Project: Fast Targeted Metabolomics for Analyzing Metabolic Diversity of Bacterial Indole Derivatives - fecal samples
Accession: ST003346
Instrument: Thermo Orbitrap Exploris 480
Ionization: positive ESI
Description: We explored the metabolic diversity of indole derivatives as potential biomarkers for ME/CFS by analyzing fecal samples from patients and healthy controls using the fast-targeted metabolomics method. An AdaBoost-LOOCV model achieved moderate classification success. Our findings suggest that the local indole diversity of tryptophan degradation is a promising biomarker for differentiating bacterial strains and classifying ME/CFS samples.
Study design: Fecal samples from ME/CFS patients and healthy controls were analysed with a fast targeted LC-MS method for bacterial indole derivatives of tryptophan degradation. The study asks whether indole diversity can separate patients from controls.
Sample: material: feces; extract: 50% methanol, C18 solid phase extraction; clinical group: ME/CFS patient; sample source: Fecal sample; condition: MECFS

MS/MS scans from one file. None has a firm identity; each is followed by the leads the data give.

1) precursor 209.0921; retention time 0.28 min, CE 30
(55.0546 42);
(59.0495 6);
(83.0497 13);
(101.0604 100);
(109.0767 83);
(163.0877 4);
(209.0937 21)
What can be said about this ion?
C10H13N2O3+; most likely C10H12N2O3 as [M+H]+. No structure assigned.
Fragment ions: 55.0546 = C4H7+; 59.0495 = C3H7O+; 83.0497 = C5H7O+; 101.0604 = C5H9O2+; 109.0767 = C6H9N2+; 209.0937 = C10H13N2O3+ precursor

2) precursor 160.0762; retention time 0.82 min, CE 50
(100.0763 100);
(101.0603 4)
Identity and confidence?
Composition C10H10NO+; not identified further.

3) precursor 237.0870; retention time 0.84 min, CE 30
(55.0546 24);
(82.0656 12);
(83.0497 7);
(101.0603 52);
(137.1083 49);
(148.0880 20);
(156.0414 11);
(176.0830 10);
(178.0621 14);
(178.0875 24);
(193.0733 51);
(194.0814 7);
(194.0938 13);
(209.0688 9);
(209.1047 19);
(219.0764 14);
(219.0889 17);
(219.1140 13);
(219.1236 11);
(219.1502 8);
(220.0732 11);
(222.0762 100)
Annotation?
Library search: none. Formula: undetermined. Mass differences fit H2O to 219.0764. Fragments with one fitting formula: 137.1083 C8H13N2+, 101.0603 C5H9O2+, 83.0497 C5H7O+, 82.0656 C5H8N+, 55.0546 C4H7+.

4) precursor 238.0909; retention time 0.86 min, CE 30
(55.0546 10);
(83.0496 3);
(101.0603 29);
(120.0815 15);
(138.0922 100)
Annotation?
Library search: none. Formula candidates: C12H16NO2S+ 0.46. Fragments with one fitting formula: 138.0922 C8H12NO+, 120.0815 C8H10N+, 101.0603 C5H9O2+, 55.0546 C4H7+.

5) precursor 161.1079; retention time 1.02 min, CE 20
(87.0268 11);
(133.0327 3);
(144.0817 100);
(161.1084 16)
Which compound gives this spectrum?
Tentatively Tryptamine, NCCc1c[nH]c2ccccc12 (C10H12N2, [M+H]+). Likely class: Indoles and derivatives.
Possible structures for C10H12N2 [M+H]+ (probability): Tryptamine, NCCc1c[nH]c2ccccc12 (69%); not listed (31%)
Fragment ions: 144.0817 = C10H10N+; 161.1084 = C10H13N2+ precursor

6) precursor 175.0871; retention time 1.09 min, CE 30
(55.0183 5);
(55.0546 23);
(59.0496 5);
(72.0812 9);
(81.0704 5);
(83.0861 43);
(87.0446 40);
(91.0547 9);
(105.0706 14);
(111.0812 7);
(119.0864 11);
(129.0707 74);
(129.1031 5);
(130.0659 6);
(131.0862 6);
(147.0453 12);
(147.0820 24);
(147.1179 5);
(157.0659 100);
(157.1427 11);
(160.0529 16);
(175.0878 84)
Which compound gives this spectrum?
Ion formula probably C10H11N2O+.

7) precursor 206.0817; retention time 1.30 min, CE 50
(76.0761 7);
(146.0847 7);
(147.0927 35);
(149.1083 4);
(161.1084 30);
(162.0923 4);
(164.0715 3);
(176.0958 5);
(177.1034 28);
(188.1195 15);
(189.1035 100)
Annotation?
Ion formula probably C11H12NO3+. This scan alone may not settle the call. Much of the strong signal is not assigned to this ion.

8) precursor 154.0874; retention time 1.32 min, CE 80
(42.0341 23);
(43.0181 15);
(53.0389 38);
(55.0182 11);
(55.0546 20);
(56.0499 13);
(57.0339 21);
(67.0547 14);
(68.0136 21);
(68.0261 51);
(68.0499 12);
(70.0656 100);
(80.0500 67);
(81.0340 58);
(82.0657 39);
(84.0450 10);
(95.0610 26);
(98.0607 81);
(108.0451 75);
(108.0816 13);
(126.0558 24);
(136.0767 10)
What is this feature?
C8H12NO2+; most likely C8H11NO2 as [M+H]+. No structure assigned.
Fragment ions: 42.0341 = C2H4N+; 43.0181 = C2H3O+; 53.0389 = C4H5+; 55.0182 = C3H3O+; 55.0546 = C4H7+; 56.0499 = C3H6N+; 57.0339 = C3H5O+; 67.0547 = C5H7+; 68.0136 = C3H2NO+; 68.0499 = C4H6N+; 70.0656 = C4H8N+; 80.0500 = C5H6N+; 81.0340 = C5H5O+; 82.0657 = C5H8N+; 84.0450 = C4H6NO+; 98.0607 = C5H8NO+; 108.0451 = C6H6NO+; 108.0816 = C7H10N+; 126.0558 = C6H8NO2+; 136.0767 = C8H10NO+

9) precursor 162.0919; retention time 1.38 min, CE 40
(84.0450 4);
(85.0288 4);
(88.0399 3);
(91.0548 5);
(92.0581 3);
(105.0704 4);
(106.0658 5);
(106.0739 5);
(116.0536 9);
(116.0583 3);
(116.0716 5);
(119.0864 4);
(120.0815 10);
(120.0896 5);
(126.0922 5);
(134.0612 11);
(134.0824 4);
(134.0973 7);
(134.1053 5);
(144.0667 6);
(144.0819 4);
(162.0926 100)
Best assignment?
Composition C10H12NO+; not identified further.

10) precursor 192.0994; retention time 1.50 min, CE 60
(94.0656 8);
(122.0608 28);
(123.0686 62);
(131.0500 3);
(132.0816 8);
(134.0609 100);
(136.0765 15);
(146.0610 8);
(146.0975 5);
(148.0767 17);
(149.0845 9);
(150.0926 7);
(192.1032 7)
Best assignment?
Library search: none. Formula: undetermined. Fragments with one fitting formula: 136.0765 C8H10NO+, 122.0608 C7H8NO+, 94.0656 C6H8N+.

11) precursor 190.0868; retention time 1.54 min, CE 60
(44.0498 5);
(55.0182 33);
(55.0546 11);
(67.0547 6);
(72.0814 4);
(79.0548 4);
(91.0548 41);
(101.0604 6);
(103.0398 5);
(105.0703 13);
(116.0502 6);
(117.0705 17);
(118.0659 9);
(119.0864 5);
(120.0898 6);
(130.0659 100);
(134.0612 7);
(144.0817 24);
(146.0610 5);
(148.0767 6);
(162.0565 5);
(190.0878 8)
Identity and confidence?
Tentatively Indole-3-propionic acid, O=C(O)CCc1c[nH]c2ccccc12 (C11H11NO2, [M+H]+). Likely class: Indoles and derivatives.
Possible structures for C11H11NO2 [M+H]+ (probability): Indole-3-propionic acid, O=C(O)CCc1c[nH]c2ccccc12 (52%); not listed (48%)
Fragment ions: 44.0498 = C2H6N+; 55.0182 = C3H3O+; 55.0546 = C4H7+; 67.0547 = C5H7+; 79.0548 = C6H7+; 91.0548 = C7H7+; 101.0604 = C5H9O2+; 105.0703 = C8H9+; 116.0502 = C8H6N+; 117.0705 = C9H9+; 118.0659 = C8H8N+; 119.0864 = C9H11+; 130.0659 = C9H8N+; 134.0612 = C8H8NO+; 144.0817 = C10H10N+; 146.0610 = C9H8NO+; 148.0767 = C9H10NO+; 162.0565 = C9H8NO2+; 190.0878 = C11H12NO2+ precursor

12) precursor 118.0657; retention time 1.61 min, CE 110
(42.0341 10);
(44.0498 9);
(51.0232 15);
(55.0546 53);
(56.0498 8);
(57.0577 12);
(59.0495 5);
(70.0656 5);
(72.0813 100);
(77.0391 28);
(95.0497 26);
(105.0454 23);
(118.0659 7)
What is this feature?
Ion formula probably C8H8N+. Possibly formed in the source. Much of the strong signal is not assigned to this ion.

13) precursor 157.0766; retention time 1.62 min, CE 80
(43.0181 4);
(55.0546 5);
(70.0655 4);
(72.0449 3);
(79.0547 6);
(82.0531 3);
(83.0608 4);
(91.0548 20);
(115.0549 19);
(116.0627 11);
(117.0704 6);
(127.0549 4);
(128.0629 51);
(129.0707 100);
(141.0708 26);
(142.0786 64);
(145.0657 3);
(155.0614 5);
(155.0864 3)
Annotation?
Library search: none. Formula: undetermined. Fragments with one fitting formula: 129.0707 C10H9+, 115.0549 C9H7+, 79.0547 C6H7+.

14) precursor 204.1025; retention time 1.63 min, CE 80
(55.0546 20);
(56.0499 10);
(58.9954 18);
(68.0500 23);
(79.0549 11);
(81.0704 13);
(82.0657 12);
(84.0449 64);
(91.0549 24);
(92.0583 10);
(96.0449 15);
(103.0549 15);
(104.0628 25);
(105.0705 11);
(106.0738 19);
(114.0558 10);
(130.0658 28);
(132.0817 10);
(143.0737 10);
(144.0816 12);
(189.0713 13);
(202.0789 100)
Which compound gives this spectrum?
Composition C12H14NO2+; not identified further.
Fragment ions: 55.0546 = C4H7+; 56.0499 = C3H6N+; 68.0500 = C4H6N+; 79.0549 = C6H7+; 81.0704 = C6H9+; 82.0657 = C5H8N+; 84.0449 = C4H6NO+; 91.0549 = C7H7+; 96.0449 = C5H6NO+; 103.0549 = C8H7+; 104.0628 = C8H8+•; 105.0705 = C8H9+; 114.0558 = C5H8NO2+; 130.0658 = C9H8N+; 132.0817 = C9H10N+; 144.0816 = C10H10N+
